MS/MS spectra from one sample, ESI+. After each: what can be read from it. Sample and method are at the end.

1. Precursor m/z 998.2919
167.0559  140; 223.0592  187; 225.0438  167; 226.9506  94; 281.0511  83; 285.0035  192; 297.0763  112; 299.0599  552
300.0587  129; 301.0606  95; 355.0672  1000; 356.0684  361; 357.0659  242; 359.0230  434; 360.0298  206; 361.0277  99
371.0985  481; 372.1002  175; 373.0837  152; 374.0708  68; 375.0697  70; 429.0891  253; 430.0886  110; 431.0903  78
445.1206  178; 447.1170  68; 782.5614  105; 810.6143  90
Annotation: Likely siloxane background ion. RT = 10.3 min

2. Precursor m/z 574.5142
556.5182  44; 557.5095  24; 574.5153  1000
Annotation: Ion formula C35H69NNaO3+; adduct and structure open. Another ion of the same compound would help confirm this. RT = 9.7 min

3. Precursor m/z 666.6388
111.1084  36; 135.0057  54; 184.0653  38; 200.9469  72; 226.9523  104; 261.9677  42; 264.2558  89; 270.9755  50
283.2540  47; 311.2089  66; 311.2932  1000 = C20H39O2+; 312.2997  254; 339.3301  39; 356.3426  38; 663.4477  38
Annotation: [M]+ of C42H84NO4; a weak lead is dimethylbis[2-(octadecanoyloxy)ethyl]azanium, CCCCCCCCCCCCCCCCCC(=O)OCC[N+](C)(C)CCOC(=O)CCCCCCCCCCCCCCCCC or something close to it. RT = 10.6 min.
Chance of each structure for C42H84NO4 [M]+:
- dimethylbis[2-(octadecanoyloxy)ethyl]azanium, CCCCCCCCCCCCCCCCCC(=O)OCC[N+](C)(C)CCOC(=O)CCCCCCCCCCCCCCCCC 52%
- something else 48%

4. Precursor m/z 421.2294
141.0894  92 = C6H14NaO2+; 146.9814  566 = C2H5NaO4P+; 147.9477  21; 158.9603  45; 165.0023  36; 186.9930  20; 203.0446  141 = C6H13NaO4P+; 216.9252  22
221.0553  646 = C6H15NaO5P+; 222.0574  48; 223.0664  42; 241.1869  34; 277.0944  30; 321.0497  51; 321.0795  48; 321.1376  906
322.1005  23; 322.1458  122; 324.1514  23; 365.1273  23; 377.1960  29; 421.2293  1000 = precursor
Annotation: Ion formula C18H39NaO7P+; adduct and structure open. Class: Organic phosphoric acids and derivatives. RT = 9.9 min

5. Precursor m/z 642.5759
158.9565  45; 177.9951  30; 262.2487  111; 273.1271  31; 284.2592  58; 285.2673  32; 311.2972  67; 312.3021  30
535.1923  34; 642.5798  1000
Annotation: Tentative composition C42H76NO3+. A better scan would help confirm this. RT = 10.7 min

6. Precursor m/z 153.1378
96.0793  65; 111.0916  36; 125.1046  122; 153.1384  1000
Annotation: Tentative composition C9H17N2+. A better scan would help confirm this. RT = 10.2 min

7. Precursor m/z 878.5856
146.9814  1000 = C2H5NaO4P+; 147.9889  57; 164.9942  83; 226.9391  50; 467.2658  54; 605.5512  174 = C39H73O4+; 606.5342  43; 606.5599  60
625.4788  50; 625.5247  59; 626.5521  51; 627.4197  39; 627.5236  445; 628.4603  72; 628.5430  138; 629.5383  46
749.5108  102; 751.4443  72; 751.5240  343; 752.5217  145; 782.5681  43; 808.5818  183; 809.6028  57 = C47H86O8P+ (NNaO2 lost); 810.3666  49
810.4588  61; 810.6002  771; 811.6049  394 = C46H86NO8P+•; 812.5978  137
Annotation: Tentative composition C47H86NNaO10P+. Another ion of the same compound would help confirm this. RT = 10.1 min

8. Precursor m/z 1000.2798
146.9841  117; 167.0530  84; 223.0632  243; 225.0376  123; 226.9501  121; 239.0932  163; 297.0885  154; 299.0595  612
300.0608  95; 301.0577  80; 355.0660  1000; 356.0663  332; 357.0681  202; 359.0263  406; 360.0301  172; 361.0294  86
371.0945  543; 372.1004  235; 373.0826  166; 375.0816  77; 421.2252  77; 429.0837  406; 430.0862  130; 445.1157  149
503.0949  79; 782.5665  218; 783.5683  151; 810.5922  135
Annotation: Likely siloxane background ion. RT = 10.3 min

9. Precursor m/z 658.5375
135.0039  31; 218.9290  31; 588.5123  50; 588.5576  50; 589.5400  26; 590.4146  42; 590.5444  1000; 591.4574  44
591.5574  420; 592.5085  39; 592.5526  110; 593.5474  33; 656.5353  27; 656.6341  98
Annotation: Likely inorganic or metal-containing ion. RT = 10.2 min

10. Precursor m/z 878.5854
146.9806  1000 = C2H5NaO4P+; 164.9883  59; 226.9346  47; 226.9500  58; 270.9734  46; 603.5021  46; 603.5310  57; 605.5455  198 = C37H74NaO4+
606.5513  76; 625.5002  80; 627.5341  468; 628.4556  50; 628.5259  194; 629.5427  72; 749.4759  75 = C40H71NaO9P+; 749.5184  124
750.5336  58; 751.3985  44; 751.5280  415; 752.5285  226; 753.5431  66; 808.4614  64; 808.5856  157; 809.5763  142
810.4344  57; 810.5991  851; 811.5980  365; 812.5949  181
Annotation: Tentative composition C47H86NNaO10P+. Another ion of the same compound would help confirm this. RT = 10.7 min

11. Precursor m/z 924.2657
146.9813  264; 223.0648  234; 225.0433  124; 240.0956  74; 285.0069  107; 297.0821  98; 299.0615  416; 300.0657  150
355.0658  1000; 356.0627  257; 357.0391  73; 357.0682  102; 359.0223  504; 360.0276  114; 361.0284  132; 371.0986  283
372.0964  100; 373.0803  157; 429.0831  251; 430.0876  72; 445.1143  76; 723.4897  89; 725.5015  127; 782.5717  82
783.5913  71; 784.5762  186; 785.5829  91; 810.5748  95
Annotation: Likely siloxane background ion. RT = 9.8 min

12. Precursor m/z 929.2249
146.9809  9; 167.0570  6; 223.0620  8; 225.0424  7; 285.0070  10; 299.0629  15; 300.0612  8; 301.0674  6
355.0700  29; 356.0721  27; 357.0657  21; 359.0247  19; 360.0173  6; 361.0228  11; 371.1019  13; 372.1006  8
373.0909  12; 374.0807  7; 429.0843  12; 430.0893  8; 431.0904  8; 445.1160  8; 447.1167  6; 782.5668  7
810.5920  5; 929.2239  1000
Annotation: Likely siloxane background ion. RT = 9.8 min

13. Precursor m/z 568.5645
95.0903  57; 149.1174  37; 158.9606  95; 226.9498  191; 254.2363  32; 254.2921  73; 255.2825  33; 264.2084  31
264.2626  78; 265.2634  47; 266.2239  41; 266.2843  317 = C18H36N+; 267.2888  95; 284.2960  1000 = C18H38NO+; 285.2645  39; 285.2968  183
302.3041  34; 308.2852  38; 310.3232  28; 312.3228  45; 532.5497  73; 550.4555  50; 550.5497  378; 551.5275  111
551.5638  157; 552.5611  84; 568.5648  56 = precursor
Annotation: Likely formula C36H73NO3 ([M+H]+, ion C36H74NO3+). A better scan would help confirm this. RT = 10.2 min

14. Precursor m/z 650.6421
125.1255  21; 252.2684  151 = C17H34N+; 253.2733  65; 264.1582  27; 264.2157  87; 264.2696  1000 = C18H34N+; 265.1952  20; 265.2408  45
265.2740  271; 266.2779  43; 282.2206  40; 282.2836  236; 283.2844  35; 311.2947  26; 585.3810  25; 632.6233  32
633.6548  32
Annotation: A weak lead: Cer 42:1;O2, C42H83NO3, [M+H]+. A better scan would help confirm this. RT = 9.7 min

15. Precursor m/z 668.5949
109.1085  29; 158.9665  40; 221.0700  27; 226.9331  76; 264.2621  47; 265.2793  25; 283.2632  66 = C18H35O2+; 310.2433  30
311.2175  47; 311.2931  670 = C20H39O2+; 312.2993  128; 313.2971  60; 666.6332  126; 668.5941  1000 = precursor
Annotation: Tentative composition C44H78NO3+. A better scan would help confirm this. RT = 10.7 min

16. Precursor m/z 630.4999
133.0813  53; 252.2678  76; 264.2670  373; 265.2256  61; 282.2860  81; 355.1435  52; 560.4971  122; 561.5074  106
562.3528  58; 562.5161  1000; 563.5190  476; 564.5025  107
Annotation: Likely inorganic or metal-containing ion. RT = 9.6 min

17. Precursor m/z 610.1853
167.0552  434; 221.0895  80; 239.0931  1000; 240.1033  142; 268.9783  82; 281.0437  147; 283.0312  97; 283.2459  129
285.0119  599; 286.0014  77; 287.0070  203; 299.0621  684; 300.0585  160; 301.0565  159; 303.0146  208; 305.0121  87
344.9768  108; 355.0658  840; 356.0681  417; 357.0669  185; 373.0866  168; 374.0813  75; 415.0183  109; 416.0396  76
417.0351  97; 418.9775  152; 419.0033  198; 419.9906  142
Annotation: Likely siloxane background ion. RT = 9.8 min

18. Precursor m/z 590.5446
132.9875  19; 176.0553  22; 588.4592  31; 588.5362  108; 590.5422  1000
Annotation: Likely inorganic or metal-containing ion. A better scan would help confirm this. RT = 10.2 min

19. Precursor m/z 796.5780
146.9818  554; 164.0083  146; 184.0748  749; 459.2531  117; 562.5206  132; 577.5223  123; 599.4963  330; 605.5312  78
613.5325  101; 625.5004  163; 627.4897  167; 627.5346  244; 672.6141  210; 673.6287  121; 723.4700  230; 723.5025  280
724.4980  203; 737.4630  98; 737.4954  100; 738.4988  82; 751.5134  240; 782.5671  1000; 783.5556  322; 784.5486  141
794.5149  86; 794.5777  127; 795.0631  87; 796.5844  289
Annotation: Ion formula C45H83NO8P+; adduct and structure open. A better scan would help confirm this. RT = 9.6 min

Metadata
Source given for the study: animalia
Acquired on: maXis
Preparation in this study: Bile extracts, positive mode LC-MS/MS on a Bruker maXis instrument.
Method: positive mode LC-MS/MS, maXis
Material: bile
Data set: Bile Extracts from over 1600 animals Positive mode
Keywords: Bile Acids, Animals, Bile Salts
